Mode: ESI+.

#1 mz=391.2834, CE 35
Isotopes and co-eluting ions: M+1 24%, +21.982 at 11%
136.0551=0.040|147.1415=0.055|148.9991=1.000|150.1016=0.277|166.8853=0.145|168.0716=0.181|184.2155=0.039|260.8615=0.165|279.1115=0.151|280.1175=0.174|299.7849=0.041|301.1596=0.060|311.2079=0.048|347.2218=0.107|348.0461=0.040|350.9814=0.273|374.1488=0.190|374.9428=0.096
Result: Candidate ion formulas, none certain: C19H40ClN4O2+, score 0.68. Top candidate: [M+H]+ of C19H39ClN4O2. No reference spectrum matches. It comes off at 2497 s.

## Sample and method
Acquired on: LTQ-FT (Thermo Fisher Scientific)
Run details: blank or medium control
Title: LC-MS analysis of parsley
Accession: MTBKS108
